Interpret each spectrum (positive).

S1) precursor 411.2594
116.072[24] C5H10NO2+
171.148[14] C9H19N2O+
197.126[2]
199.143[3]
213.124[100] C10H17N2O3+
214.127[15]
ID: [M+H]+ of C20H34N4O5; probably CC(C)C(N)C(=O)NC(C(=O)N1CCCC1C(=O)N1CCCC1C(=O)O)C(C)C or a near isomer. Likely class: Polypeptides. Estimated probability 0.78. It comes off at 113 s.
Ranked candidates for C20H34N4O5 [M+H]+: CC(C)C(N)C(=O)NC(C(=O)N1CCCC1C(=O)N1CCCC1C(=O)O)C(C)C (0.78); not listed (0.22)

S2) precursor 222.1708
80.048[17] C5H6N+
84.082[11] C5H10N+
93.074[12]
109.101[10] C8H13+
110.069[13]
121.036[14]
121.078[20] C7H9N2+
122.085[30]
137.107[11] C8H13N2+ (loss of C3H7N3)
163.123[100] C10H15N2+ (loss of CH5N3)
164.126[11]
169.969[10]
195.114[18]
222.170[12] C11H20N5+ precursor
ID: C11H20N5+; most likely C11H19N5 as [M+H]+. No structure assigned. This scan alone may not settle the call. Estimated probability 0.93. It comes off at 117 s.

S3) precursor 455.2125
129.064[6]
167.081[25] C8H11N2O2+
169.134[5] C9H17N2O+
172.111[4] C12H14N+
181.095[7] C4H13N4O4+
195.075[10] C9H11N2O3+
211.143[4]
213.085[13] C4H13N4O6+
215.139[100] C10H19N2O3+
216.143[18]
229.154[6] C11H21N2O3+
259.068[4] C8H11N4O6+
292.128[4] C14H18N3O4+
352.155[5]
ID: C20H31N4O8+; most likely C20H30N4O8 as [M+H]+. No structure assigned. This scan alone may not settle the call. Estimated probability 0.85. It comes off at 136 s.
Ranked candidates for C20H30N4O8 [M+H]+: CC(C)C(NC(=O)C1CCCN1C(=O)C(CCC(=O)O)NC(=O)C1CCC(=O)N1)C(=O)O (in silico) (0.13); not listed (0.87)

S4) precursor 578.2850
129.102[36] C6H13N2O+
203.101[41]
217.126[41] C11H21O2S+
226.112[65]
229.155[100] C11H21N2O3+
230.153[47]
249.087[37] C12H13N2O4+
259.072[72]
268.131[40]
314.170[35]
331.165[53]
376.187[36]
429.212[45]
514.286[47]
ID: C24H44N5O9S+; most likely C24H43N5O9S as [M+H]+. No structure assigned. This scan alone may not settle the call. Estimated probability 0.74. It comes off at 138 s.

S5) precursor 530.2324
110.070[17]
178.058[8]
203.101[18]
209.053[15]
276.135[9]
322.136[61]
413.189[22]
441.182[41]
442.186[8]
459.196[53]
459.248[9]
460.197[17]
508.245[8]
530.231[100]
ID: C22H33N7NaO7+; most likely C22H33N7O7 as [M+Na]+. No structure assigned. This ion alone may not settle the call. Estimated probability 0.78. It comes off at 142 s.

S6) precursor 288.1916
85.968[6]
86.098[100] C5H12N+
118.088[50] C5H12NO2+
120.081[10] C8H10N+
129.103[26] C6H13N2O+
132.104[7] C6H14NO2+
143.119[8] C7H15N2O+
157.101[15] C12H13+
175.108[24] C7H15N2O3+
181.103[9]
210.123[6] C10H16N3O2+ (loss of C3H10O2)
217.131[8]
239.121[6]
277.103[8]
ID: C13H26N3O4+; most likely C13H25N3O4 as [M+H]+. No structure assigned. This scan alone may not settle the call. Estimated probability 0.73. It comes off at 150 s.
Ranked candidates for C13H25N3O4 [M+H]+: Leu-Gly-Val, CC(C)CC(N)C(=O)NCC(=O)NC(C(=O)O)C(C)C (0.15); Gly-Ile-Val, CCC(C)C(NC(=O)CN)C(=O)NC(C(=O)O)C(C)C (0.07); Gly-Val-Ile, CCC(C)C(NC(=O)C(NC(=O)CN)C(C)C)C(=O)O (0.05); Ile-Gly-Val, CCC(C)C(N)C(=O)NCC(=O)NC(C(=O)O)C(C)C (0.04); Gly-Leu-Val, CC(C)CC(NC(=O)CN)C(=O)NC(C(=O)O)C(C)C (0.04); not listed (0.65)

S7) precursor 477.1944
110.072[29] C5H8N3+
138.050[17]
168.049[9]
235.068[18]
235.120[9]
237.119[67]
238.118[9]
251.081[74]
253.133[15]
263.064[29]
281.074[25]
378.127[79]
379.131[14]
477.195[100] C20H30N4NaO8+ precursor
ID: C20H30N4NaO8+; most likely C20H30N4O8 as [M+Na]+. No structure assigned. Likely class: Polypeptides. This scan alone may not settle the call. Estimated probability 0.88. It comes off at 151 s.
Ranked candidates for C20H30N4O8 [M+Na]+: CC(C)C(NC(=O)C1CCCN1C(=O)C(CCC(=O)O)NC(=O)C1CCC(=O)N1)C(=O)O (in silico) (0.17); not listed (0.83)

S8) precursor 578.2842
110.072[14] C5H8N3+
185.091[33]
217.129[14]
226.118[14]
229.154[100] C11H21N2O3+
230.157[26]
259.072[20]
267.136[18]
312.192[28]
314.168[25]
350.136[21]
358.178[16]
376.187[28]
514.287[19]
ID: C24H44N5O9S+; most likely C24H43N5O9S as [M+H]+. No structure assigned. Estimated probability 0.83. It comes off at 157 s.

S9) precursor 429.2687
130.049[11]
147.075[17]
155.116[12]
156.120[15]
169.133[18] C9H17N2O+
183.149[100] C10H19N2O+
184.150[20]
197.129[63] C10H17N2O2+
211.143[52]
212.145[15]
215.139[47] C10H19N2O3+
229.159[12] C16H21O+
316.181[16]
330.202[46] C15H28N3O5+ (loss of C5H9NO)
ID: Composition C20H37N4O6+; not identified further. Likely class: Polypeptides. This scan alone may not settle the call. Estimated probability 0.92. It comes off at 158 s.

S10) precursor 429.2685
141.141[14]
147.077[19] C5H11N2O3+
169.134[47] C9H17N2O+
183.150[100] C10H19N2O+
184.151[15]
197.128[58] C10H17N2O2+
198.124[21] C9H16N3O2+
211.145[46] C11H19N2O2+
215.139[67] C10H19N2O3+
244.127[50]
245.135[15]
312.188[21]
330.201[55] C15H28N3O5+ (loss of C5H9NO)
331.208[21]
ID: Composition C20H37N4O6+; not identified further. Likely class: Polypeptides. This scan alone may not settle the call. Estimated probability 0.94. It comes off at 159 s.

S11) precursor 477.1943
138.052[11]
139.055[5]
140.069[10]
229.151[6] C9H22N2NaO3+
235.069[19]
237.121[48]
238.125[13]
263.063[40]
281.074[24]
360.113[9]
378.126[88] C15H21N3NaO7+ (loss of C5H9NO)
379.127[21]
380.132[6]
477.195[100] C20H30N4NaO8+ precursor
ID: C20H30N4NaO8+; most likely C20H30N4O8 as [M+Na]+. No structure assigned. Estimated probability 0.90. It comes off at 160 s.
Ranked candidates for C20H30N4O8 [M+Na]+: CC(C)C(NC(=O)C1CCCN1C(=O)C(CCC(=O)O)NC(=O)C1CCC(=O)N1)C(=O)O (in silico) (0.21); not listed (0.79)

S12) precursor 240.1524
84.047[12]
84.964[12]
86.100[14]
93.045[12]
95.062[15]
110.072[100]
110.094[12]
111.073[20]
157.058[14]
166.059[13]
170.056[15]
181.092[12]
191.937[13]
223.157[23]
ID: Low-mass fragments fit 95.062 C5H7N2+. No confident formula. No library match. It comes off at 162 s.

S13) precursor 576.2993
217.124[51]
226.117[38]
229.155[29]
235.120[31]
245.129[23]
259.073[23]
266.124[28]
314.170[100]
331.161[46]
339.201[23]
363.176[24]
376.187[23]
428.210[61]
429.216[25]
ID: No confident formula. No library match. It comes off at 170 s.

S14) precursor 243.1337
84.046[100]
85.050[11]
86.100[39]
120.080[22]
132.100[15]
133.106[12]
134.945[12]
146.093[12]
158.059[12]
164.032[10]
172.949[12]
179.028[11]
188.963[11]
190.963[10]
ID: Low-mass fragments fit 84.046 C4H6NO+. No confident formula. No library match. It comes off at 176 s.

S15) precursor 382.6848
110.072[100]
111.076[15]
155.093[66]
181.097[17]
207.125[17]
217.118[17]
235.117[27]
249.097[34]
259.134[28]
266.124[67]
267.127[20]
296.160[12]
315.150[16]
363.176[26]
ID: No confident formula. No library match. It comes off at 181 s.

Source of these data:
Organism: Staphylococcus aureus
Mass spectrometer: maxis
Preparation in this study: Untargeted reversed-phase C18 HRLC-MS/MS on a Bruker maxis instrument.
Medium: CA-MHB
Project: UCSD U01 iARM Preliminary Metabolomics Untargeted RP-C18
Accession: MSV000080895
